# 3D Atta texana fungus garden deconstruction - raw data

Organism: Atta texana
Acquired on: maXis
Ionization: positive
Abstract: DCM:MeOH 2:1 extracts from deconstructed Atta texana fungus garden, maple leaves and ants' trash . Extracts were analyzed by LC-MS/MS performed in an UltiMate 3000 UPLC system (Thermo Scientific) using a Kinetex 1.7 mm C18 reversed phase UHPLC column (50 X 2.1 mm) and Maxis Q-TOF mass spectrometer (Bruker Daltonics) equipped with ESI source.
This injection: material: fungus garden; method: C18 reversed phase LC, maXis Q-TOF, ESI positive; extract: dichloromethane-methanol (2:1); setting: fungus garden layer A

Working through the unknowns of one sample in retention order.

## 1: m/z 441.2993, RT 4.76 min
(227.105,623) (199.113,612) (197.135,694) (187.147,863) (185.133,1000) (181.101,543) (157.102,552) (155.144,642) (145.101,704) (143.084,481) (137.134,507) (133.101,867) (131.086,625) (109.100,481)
Best ion formula, uncertain: C28H41O4+. This scan alone may not settle the call.

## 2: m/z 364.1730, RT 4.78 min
(364.171,1000)[precursor] (304.150,841)[C15H23NNaO4+ loss of C2H4O2] (244.130,167)[C13H19NNaO2+] (187.146,153) (183.112,194) (175.148,158)[C13H19+] (163.112,156)[C11H15O+] (162.126,970) (161.134,133) (149.133,289)[C11H17+] (147.116,135)[C11H15+] (145.100,241) (133.094,228) (123.079,152)[C8H11O+]
Best ion formula, uncertain: C17H27NNaO6+. This scan alone may not settle the call.

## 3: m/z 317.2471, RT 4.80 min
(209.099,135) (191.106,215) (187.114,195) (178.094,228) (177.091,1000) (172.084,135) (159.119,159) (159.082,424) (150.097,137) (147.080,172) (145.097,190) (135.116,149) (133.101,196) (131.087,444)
Ion formula C21H33O2+; adduct and structure open.

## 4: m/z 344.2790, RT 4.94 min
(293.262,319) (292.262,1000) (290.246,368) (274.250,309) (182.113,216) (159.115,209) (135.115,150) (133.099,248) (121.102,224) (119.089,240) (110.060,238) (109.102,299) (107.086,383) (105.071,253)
Ion formula C19H38NO4+; adduct and structure open.

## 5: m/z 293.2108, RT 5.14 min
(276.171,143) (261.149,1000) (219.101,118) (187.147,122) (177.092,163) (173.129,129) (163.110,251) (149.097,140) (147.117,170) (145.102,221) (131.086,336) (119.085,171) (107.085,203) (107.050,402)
Best ion formula, uncertain: C18H29O3+.

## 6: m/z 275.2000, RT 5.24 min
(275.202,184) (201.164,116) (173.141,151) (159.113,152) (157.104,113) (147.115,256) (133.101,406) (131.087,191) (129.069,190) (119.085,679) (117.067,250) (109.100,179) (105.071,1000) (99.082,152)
Ion formula C18H27O2+; adduct and structure open.

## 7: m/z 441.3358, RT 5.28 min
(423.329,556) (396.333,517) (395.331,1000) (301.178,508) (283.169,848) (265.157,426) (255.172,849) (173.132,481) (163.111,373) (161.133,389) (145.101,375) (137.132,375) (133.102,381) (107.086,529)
Ion formula C29H45O3+; adduct and structure open.

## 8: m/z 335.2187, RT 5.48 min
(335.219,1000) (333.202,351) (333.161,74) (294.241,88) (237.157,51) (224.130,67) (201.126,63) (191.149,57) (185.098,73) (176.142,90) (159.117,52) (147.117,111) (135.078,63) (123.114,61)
Best ion formula, uncertain: C18H32NaO4+. This scan alone may not settle the call.

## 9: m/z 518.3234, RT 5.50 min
(518.319,140)[precursor] (453.300,99) (357.208,112) (335.217,275) (189.126,103)[C13H17O+] (184.074,1000)[C5H15NO4P+] (161.134,120) (159.119,117) (157.101,103)[C12H13+] (145.101,115) (135.116,159)[C10H15+] (133.103,142) (119.084,108) (109.100,124)[C8H13+]
A weak lead: LPC 18:3, C26H48NO7P, [M+H]+.

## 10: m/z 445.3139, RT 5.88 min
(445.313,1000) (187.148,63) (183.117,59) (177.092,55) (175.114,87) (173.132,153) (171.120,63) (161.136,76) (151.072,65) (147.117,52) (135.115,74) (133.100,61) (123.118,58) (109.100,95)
Fragments with one fitting formula: 173.132 C13H17+, 147.117 C11H15+, 123.118 C9H15+. No confident formula. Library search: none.

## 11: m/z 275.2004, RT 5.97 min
(275.201,471)[precursor] (159.117,315)[C12H15+] (150.101,170) (149.097,1000)[C10H13O+] (147.118,301)[C11H15+] (145.100,251) (133.099,300) (131.088,220) (119.086,436)[C9H11+] (117.069,392) (109.101,200)[C8H13+] (107.085,242)[C8H11+] (107.051,443) (105.070,592)[C8H9+]
Best ion formula, uncertain: C18H27O2+. This scan alone may not settle the call.

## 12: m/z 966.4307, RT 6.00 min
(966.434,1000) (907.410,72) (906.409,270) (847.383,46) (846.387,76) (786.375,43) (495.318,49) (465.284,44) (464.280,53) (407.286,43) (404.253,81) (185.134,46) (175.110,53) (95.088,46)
Precursor loses C2H4O2 to 906.409. No confident formula. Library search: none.

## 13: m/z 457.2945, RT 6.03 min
(457.293,317)[precursor] (393.278,473)[C27H37O2+ loss of CH2O2 + H2O] (365.284,252)[C26H37O+ loss of C2H4O4] (341.172,213) (317.140,270)[C18H21O5+] (281.154,581)[C19H21O2+] (267.139,296)[C18H19O2+] (253.123,1000)[C17H17O2+] (223.110,207) (209.134,235) (147.116,211)[C11H15+] (121.102,260) (119.085,278)[C9H11+] (109.100,219)[C8H13+]
Best ion formula, uncertain: C28H41O5+.

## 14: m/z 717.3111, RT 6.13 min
(717.309,1000)[precursor] (715.397,112) (658.289,224) (657.284,718)[C33H46NaO12+ loss of C2H4O2] (598.267,143) (597.263,281) (335.201,338)[C23H27O2+] (276.181,139) (275.180,582)[C21H23+] (181.102,101)[C14H13+] (171.115,120) (161.133,101)[C12H17+] (157.097,118) (109.103,93)
Best ion formula, uncertain: C35H50NaO14+. This scan alone may not settle the call.

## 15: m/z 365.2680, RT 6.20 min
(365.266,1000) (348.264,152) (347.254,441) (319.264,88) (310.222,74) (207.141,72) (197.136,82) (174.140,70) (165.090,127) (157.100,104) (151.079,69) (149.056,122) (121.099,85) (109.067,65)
Ion formula C22H37O4+; adduct and structure open.

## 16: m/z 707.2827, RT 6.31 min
(705.468,71) (705.391,61) (366.142,343) (365.136,1000)[C20H22NaO5+] (249.182,62)[C14H26NaO2+] (215.143,78)[C15H19O+] (191.105,68) (187.149,59) (185.129,67) (184.071,86) (179.105,58) (167.106,69)[C10H15O2+] (165.091,94)[C10H13O2+] (135.117,76)[C10H15+]
Best ion formula, uncertain: C40H44NaO10+. This ion alone may not settle the call.

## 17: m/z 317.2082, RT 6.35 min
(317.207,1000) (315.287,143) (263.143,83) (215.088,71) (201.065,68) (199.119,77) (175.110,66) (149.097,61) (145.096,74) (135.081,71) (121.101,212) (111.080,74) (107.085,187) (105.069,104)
Ion formula C18H30NaO3+; adduct and structure open. This ion alone may not settle the call.

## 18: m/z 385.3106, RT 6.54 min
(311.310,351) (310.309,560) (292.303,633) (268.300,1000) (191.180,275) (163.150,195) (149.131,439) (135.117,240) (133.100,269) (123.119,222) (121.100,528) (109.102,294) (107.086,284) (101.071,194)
Best ion formula, uncertain: C26H41O2+. Some main peaks are unassigned, so the spectrum may be mixed.

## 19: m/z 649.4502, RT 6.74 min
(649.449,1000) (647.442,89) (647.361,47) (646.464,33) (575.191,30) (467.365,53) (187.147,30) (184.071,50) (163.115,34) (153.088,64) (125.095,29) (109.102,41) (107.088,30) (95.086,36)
Fragments with one fitting formula: 109.102 C8H13+. No confident formula. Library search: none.

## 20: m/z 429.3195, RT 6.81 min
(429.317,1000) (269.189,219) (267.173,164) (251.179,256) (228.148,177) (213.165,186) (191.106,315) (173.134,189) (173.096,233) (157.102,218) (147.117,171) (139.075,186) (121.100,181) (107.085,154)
Fragments with one fitting formula: 157.102 C12H13+, 147.117 C11H15+, 107.085 C8H11+. No confident formula. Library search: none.

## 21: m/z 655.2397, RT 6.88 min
(655.244,470)[precursor] (638.231,459) (637.228,1000)[C35H33N4O8+ loss of H2O] (619.219,241)[C35H31N4O7+ loss of 2 H2O] (596.225,179) (578.213,487)[C30H32N3O9+ loss of C5H3N] (577.205,685) (575.233,228) (568.231,333) (551.224,418) (550.219,491) (533.216,459) (478.234,265) (184.074,192)[C10H8N4+•]
Best ion formula, uncertain: C35H35N4O9+.

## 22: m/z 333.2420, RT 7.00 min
(199.148,150)[C15H19+] (191.104,214) (173.094,159) (163.149,204) (149.132,1000)[C11H17+] (147.117,338)[C11H15+] (145.100,154) (143.085,187)[C11H11+] (135.118,174)[C10H15+] (131.087,115) (121.101,283) (107.087,317) (105.072,148) (95.085,146)[C7H11+]
C21H33O3+; most likely C21H32O3 as [M+H]+. No structure assigned.
Candidates for C21H32O3 [M+H]+, with the chance of each: 24% Demethylincisterol A3, CC(C)C(C)C=CC(C)C1CCC2C3=CC(=O)OC3(O)CCC21C; 5% Camphosterol A, CC(C=CC(C)C1CCC2C3=CC(=O)OC3CCC21C)C(C)CO; 71% not listed

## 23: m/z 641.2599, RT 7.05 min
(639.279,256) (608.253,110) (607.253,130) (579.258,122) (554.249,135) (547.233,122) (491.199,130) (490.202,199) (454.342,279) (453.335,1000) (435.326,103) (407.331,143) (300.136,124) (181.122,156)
Best ion formula, uncertain: C35H37N4O8+. This scan alone may not settle the call. Some main peaks are unassigned, so the spectrum may be mixed.

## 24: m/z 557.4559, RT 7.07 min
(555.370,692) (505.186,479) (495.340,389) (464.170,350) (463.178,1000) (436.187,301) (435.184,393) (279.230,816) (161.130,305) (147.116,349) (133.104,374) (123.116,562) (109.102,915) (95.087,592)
Best ion formula, uncertain: C36H61O4+. Some main peaks are unassigned, so the spectrum may be mixed.

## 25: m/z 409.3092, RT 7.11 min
(391.302,194) (364.272,266) (363.267,1000)[C26H35O+ loss of C2H6O] (353.287,160) (267.176,388) (265.156,193) (237.165,225) (199.111,191)[C14H15O+] (191.107,234)[C12H15O2+] (183.118,154)[C14H15+] (173.095,712)[C12H13O+] (171.082,226) (145.101,286) (107.086,165)
Ion formula C28H41O2+; adduct and structure open. This scan alone may not settle the call.
Candidates for C28H40O2 [M+H]+, with the chance of each: 13% Ganodermaside B, CC(C)C(C)C=CC(C)C1CC(O)C2=C3C=CC4=CC(=O)CCC4(C)C3CCC21C; 8% CC(C)C(C)C=CC(C)C1CCC2=C3C=CC4=CC(=O)CCC4(C)C3(O)CCC21C; 79% not listed

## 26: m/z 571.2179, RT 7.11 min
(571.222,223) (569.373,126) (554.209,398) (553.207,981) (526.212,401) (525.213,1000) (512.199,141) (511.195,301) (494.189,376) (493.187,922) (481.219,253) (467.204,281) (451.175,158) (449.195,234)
Precursor loses H2O to 553.207, CH2O2 to 525.213. Tentative formulas, best first: C26H34F3N4O5S+, score 0.11. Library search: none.

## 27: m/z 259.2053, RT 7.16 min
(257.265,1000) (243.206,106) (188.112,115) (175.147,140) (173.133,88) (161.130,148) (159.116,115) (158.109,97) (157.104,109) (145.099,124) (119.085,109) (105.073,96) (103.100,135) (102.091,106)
Best ion formula, uncertain: C18H27O+. Some main peaks are unassigned, so the spectrum may be mixed.

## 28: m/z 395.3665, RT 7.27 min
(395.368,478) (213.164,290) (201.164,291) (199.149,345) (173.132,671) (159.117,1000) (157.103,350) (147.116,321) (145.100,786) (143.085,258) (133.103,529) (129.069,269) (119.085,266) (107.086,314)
Fragments with one fitting formula: 173.132 C13H17+, 159.117 C12H15+, 143.085 C11H11+, 119.085 C9H11+, 107.086 C8H11+. No confident formula. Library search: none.

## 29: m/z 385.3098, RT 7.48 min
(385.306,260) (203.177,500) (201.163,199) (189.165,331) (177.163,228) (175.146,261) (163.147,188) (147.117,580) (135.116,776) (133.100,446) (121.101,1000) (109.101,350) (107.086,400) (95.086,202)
Ion formula C26H41O2+; adduct and structure open.
